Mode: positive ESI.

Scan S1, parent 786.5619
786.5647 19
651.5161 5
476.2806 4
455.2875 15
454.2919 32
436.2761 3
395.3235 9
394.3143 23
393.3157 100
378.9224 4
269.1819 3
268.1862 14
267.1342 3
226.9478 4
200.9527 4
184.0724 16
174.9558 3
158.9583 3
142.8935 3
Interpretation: Tentative composition C43H81NO9P+. tR 8.9 min.
Peak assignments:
- 184.0724 C5H15NO4P+
- 395.3235 C21H48O4P+
- 454.2919 C21H45NO7P+
- 786.5647 C43H81NO9P+ precursor

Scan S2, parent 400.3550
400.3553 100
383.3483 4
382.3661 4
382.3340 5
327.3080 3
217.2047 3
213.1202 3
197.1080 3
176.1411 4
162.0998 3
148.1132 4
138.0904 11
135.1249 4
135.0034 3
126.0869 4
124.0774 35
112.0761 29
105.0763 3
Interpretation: Tentatively Olesoxime, CC(C)CCCC(C)C1CCC2C3CCC4=CC(=NO)CCC4(C)C3CCC12C or a related isomer (C27H45NO, [M+H]+). Confidence 0.58. tR 9.1 min.
Peak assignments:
- 112.0761 C6H10NO+
- 124.0774 C7H10NO+
- 138.0904 C8H12NO+
- 148.1132 C10H14N+
- 176.1411 C12H18N+
- 327.3080 C24H39+ (loss of C3H7NO)
- 400.3553 C27H46NO+ precursor
Possible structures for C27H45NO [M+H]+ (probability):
- Olesoxime, CC(C)CCCC(C)C1CCC2C3CCC4=CC(=NO)CCC4(C)C3CCC12C 34%
- CC(C)CCCC(C)C1CCC2C3CCC4CC(=NO)C=CC4(C)C3CCC12C 7%
- CC(C)CCCC(C)C1CCC2C3CCC4C=CC(=NO)CC4(C)C3CCC12C 4%
- none of these 55%

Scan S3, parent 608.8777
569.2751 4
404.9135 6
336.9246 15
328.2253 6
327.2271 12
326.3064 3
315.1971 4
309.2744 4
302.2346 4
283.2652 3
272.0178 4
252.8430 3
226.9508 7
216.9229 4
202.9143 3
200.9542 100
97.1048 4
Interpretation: Likely inorganic or metal-containing ion. Confidence 0.80. tR 9.4 min.

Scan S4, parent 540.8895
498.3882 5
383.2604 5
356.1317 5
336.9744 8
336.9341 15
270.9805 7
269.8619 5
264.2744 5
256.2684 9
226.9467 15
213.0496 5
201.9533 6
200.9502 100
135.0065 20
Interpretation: Likely inorganic or metal-containing ion. Confidence 0.80. tR 9.4 min.

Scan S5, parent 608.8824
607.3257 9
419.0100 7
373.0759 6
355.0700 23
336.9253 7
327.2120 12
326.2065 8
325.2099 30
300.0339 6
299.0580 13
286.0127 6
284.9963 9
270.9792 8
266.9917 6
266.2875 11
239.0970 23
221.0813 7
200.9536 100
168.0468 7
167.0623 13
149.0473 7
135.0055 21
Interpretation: Likely inorganic or metal-containing ion. This scan alone may not settle the call. Confidence 0.62. tR 9.8 min.

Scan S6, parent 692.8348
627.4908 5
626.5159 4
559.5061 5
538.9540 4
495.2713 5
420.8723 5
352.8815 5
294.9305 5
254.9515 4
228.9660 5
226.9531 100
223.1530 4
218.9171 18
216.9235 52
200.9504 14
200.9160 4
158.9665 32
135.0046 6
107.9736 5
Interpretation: Likely inorganic or metal-containing ion. Confidence 0.80. tR 9.8 min.

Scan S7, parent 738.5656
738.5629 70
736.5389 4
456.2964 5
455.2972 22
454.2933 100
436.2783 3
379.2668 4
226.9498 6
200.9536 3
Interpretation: Tentatively CCCCCCCCCCCCCCCCCC(=O)OC1CCC2(C)C(CCC3C2CC(O)C2(C)C(C(C)CCC(=O)NCC(=O)O)CCC32)C1 or a related isomer (C44H77NO6, [M+Na]+). Confidence 0.51. tR 9.4 min.
Peak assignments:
- 454.2933 C26H41NNaO4+
- 738.5629 C44H77NNaO6+ precursor
Possible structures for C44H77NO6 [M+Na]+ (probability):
- CCCCCCCCCCCCCCCCCC(=O)OC1CCC2(C)C(CCC3C2CC(O)C2(C)C(C(C)CCC(=O)NCC(=O)O)CCC32)C1 35%
- CCCCCCCCCCCCCCCCCC(=O)OC1CCC2(C)C(C1)CC(O)C1C2CCC2(C)C(C(C)CCC(=O)NCC(=O)O)CCC12 (in silico) 6%
- none of these 59%

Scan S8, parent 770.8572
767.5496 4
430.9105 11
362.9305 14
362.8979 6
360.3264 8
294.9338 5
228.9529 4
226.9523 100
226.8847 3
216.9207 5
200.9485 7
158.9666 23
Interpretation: Reads as salt cluster ion (C11H7O18F6Na10+). Confidence 0.90. tR 9.8 min.

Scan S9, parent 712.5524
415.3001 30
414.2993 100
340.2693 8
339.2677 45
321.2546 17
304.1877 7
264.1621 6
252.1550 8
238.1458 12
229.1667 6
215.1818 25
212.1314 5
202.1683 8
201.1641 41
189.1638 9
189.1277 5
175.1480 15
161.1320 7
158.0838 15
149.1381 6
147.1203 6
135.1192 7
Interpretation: Tentatively CCCCCC=CCC=CCCCCCCCC(=O)OC1CCC2(C)C(CCC3C2CC(O)C2(C)C(C(C)CCC(=O)NCC(=O)O)CCC32)C1 or a related isomer (C44H73NO6, [M+H]+). Confidence 0.55. tR 8.7 min.
Peak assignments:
- 161.1320 C12H17+
- 175.1480 C13H19+
- 189.1277 C13H17O+
- 189.1638 C14H21+
- 201.1641 C15H21+
- 238.1458 C13H20NO3+
- 264.1621 C15H22NO3+
- 321.2546 C24H33+
- 339.2677 C24H35O+
- 414.2993 C26H40NO3+
Possible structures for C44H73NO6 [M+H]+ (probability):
- CCCCCC=CCC=CCCCCCCCC(=O)OC1CCC2(C)C(CCC3C2CC(O)C2(C)C(C(C)CCC(=O)NCC(=O)O)CCC32)C1 55%
- none of these 45%

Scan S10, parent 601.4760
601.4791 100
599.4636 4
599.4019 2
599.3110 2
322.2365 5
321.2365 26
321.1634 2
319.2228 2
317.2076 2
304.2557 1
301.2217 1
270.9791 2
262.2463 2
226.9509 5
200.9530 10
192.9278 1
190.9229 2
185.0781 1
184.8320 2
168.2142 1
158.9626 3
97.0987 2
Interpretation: Tentative composition C36H66NaO5+. This scan alone may not settle the call. tR 8.8 min.

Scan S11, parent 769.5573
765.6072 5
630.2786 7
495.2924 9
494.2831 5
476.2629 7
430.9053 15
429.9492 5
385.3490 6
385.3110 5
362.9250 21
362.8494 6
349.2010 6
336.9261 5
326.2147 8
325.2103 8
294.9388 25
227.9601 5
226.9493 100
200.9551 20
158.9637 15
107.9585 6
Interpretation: Tentative composition C43H79NO8P+. The selected precursor is its M+1 isotope peak. tR 9.4 min.

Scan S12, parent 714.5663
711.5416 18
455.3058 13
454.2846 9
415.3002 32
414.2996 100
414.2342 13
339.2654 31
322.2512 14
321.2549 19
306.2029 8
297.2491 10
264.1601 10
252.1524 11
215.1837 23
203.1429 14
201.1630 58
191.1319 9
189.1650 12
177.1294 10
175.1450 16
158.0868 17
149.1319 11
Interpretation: Tentative composition C44H76NO6+. Confidence 0.57. tR 9.1 min.
Peak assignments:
- 149.1319 C11H17+
- 189.1650 C14H21+
- 201.1630 C15H21+
- 203.1429 C14H19O+
- 264.1601 C15H22NO3+
- 321.2549 C24H33+
- 322.2512 C23H32N+
- 339.2654 C24H35O+
- 414.2996 C26H40NO3+

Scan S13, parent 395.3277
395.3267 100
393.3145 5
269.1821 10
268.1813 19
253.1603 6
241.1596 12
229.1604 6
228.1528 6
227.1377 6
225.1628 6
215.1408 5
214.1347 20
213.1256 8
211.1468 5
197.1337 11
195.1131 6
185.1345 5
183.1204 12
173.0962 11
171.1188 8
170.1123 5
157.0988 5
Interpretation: Ion C28H43O+, likely [M+H]+ of C28H42O; structure open. Confidence 0.73. tR 9.1 min.
Peak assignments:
- 173.0962 C12H13O+
- 197.1337 C15H17+ (loss of C13H26O)
- 211.1468 C16H19+ (loss of C12H24O)
- 213.1256 C15H17O+ (loss of C13H26)
- 225.1628 C17H21+ (loss of C11H22O)
- 229.1604 C16H21O+ (loss of C12H22)
- 241.1596 C17H21O+ (loss of C11H22)
- 253.1603 C18H21O+ (loss of C10H22)
- 395.3267 C28H43O+ precursor
Possible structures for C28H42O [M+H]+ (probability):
- CC(C)C(C)CCC(C)C1CCC2=C3C=CC4=CC(=O)CCC4(C)C3CCC21C 20%
- Cc1c2c(cc3c1CCC1(C)C3CCC1C(C)CCC(C)C(C)C)CCC(=O)C2 17%
- none of these 63%

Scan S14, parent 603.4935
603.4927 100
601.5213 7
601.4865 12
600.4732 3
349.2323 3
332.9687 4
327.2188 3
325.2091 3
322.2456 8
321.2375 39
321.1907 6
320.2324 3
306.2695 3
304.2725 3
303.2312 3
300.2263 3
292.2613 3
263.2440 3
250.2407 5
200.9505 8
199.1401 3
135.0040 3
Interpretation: Ion C36H68NaO5+, likely [M+Na]+ of C36H68O5; structure open. This scan alone may not settle the call. Confidence 0.77. tR 9.1 min.
Peak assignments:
- 135.0040 C5H4NaO3+
- 321.2375 C18H34NaO3+
- 327.2188 C18H31O5+
- 349.2323 C19H34NaO4+
- 603.4927 C36H68NaO5+ precursor
Possible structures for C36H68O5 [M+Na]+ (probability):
- 12-[(Z,12R)-12-hydroxyoctadec-9-enoyl]oxyoctadecanoic acid, CCCCCCC(O)CC=CCCCCCCCC(=O)OC(CCCCCC)CCCCCCCCCCC(=O)O 20%
- [(Z,12R)-12-hydroxyoctadec-9-enoyl] 12-hydroxyoctadecanoate, CCCCCCC(O)CC=CCCCCCCCC(=O)OC(=O)CCCCCCCCCCC(O)CCCCCC 6%
- none of these 74%

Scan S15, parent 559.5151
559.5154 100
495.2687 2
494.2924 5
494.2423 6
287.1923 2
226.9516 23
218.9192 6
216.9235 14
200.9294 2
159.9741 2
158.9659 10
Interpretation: Likely inorganic or metal-containing ion. Confidence 0.80. tR 9.8 min.

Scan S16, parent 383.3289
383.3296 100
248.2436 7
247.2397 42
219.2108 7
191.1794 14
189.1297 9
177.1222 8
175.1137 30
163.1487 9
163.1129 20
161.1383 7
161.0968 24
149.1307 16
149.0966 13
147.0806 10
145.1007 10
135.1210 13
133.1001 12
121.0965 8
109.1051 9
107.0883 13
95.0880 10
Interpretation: [M+H]+ of C27H42O; best candidate, uncertain: CC(C)CCCC(C)C1CCC2C3=CC=C4CC(=O)CCC4(C)C3CCC21C. Likely class: Steroids and steroid derivatives. Confidence 0.63. tR 9.1 min.
Peak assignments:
- 133.1001 C10H13+
- 145.1007 C11H13+
- 147.0806 C10H11O+
- 149.0966 C10H13O+
- 149.1307 C11H17+
- 161.0968 C11H13O+
- 163.1129 C11H15O+
- 163.1487 C12H19+
- 191.1794 C14H23+ (loss of C13H20O)
- 219.2108 C16H27+ (loss of C11H16O)
- 247.2397 C18H31+ (loss of C9H12O)
- 383.3296 C27H43O+ precursor
Possible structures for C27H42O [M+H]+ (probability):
- CC(C)CCCC(C)C1CCC2C3=CC=C4CC(=O)CCC4(C)C3CCC21C 63%
- 3,5-cholestadien-7-one, CC(C)CCCC(C)C1CCC2C3C(=O)C=C4C=CCCC4(C)C3CCC12C 10%
- none of these 27%

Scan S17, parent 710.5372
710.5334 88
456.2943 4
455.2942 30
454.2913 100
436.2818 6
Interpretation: Tentative composition C42H73NNaO6+. This scan alone may not settle the call. Confidence 0.59. tR 9.0 min.
Peak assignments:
- 436.2818 C26H39NNaO3+
- 454.2913 C26H41NNaO4+
- 710.5334 C42H73NNaO6+ precursor
Possible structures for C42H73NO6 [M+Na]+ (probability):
- CCCCCCCCCCCCCCCC(=O)OC1CCC2(C)C(CCC3C2CC(O)C2(C)C(C(C)CCC(=O)NCC(=O)O)CCC32)C1 19%
- CCCCCCCCCCCCCCCC(=O)OC1CCC2(C)C(C1)CC(O)C1C2CCC2(C)C(C(C)CCC(=O)NCC(=O)O)CCC12 (in silico) 5%
- none of these 76%

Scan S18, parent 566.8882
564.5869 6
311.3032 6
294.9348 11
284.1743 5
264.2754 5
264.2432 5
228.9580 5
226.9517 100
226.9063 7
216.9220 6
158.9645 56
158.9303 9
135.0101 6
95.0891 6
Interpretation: Reads as salt cluster ion (C8O8F12Na5+). Confidence 0.86. tR 9.6 min.

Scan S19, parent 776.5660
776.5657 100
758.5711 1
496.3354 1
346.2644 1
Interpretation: Probably HexCer 37:3;O3, C43H79NO9, as [M+Na]+. This ion alone may not settle the call. Confidence 0.85. tR 8.7 min.

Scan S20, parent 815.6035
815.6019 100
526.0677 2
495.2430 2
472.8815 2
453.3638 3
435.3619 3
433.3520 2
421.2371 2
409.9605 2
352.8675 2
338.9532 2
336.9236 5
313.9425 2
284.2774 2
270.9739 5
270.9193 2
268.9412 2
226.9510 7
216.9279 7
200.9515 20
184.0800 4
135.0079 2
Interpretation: Tentative composition C48H84N2O6P+. This scan alone may not settle the call. tR 9.7 min.

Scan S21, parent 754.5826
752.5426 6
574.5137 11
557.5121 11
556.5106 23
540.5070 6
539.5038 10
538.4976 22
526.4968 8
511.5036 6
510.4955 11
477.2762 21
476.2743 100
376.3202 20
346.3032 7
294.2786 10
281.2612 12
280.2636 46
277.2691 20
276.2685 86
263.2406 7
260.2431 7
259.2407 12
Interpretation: Ion formula C43H80NO9+; adduct and structure open. Confidence 0.96. tR 8.7 min.
Peak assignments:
- 259.2407 C19H31+
- 276.2685 C19H34N+
- 280.2636 C18H34NO+
- 294.2786 C19H36NO+
- 376.3202 C24H42NO2+
- 511.5036 C33H67O3+
- 526.4968 C36H64NO+
- 540.5070 C37H66NO+
- 556.5106 C37H66NO2+ (loss of C6H14O7)
- 574.5137 C37H68NO3+ (loss of C6H12O6)

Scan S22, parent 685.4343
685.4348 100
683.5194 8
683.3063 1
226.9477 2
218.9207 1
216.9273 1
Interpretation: Ion formula C42H63NaO4P+; adduct and structure open. This ion alone may not settle the call. tR 9.8 min.

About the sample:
Source given for the study: animalia
MS platform: maXis
Preparation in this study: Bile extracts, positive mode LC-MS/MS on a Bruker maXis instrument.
Sample: method: positive mode LC-MS/MS, maXis; material: bile
Title: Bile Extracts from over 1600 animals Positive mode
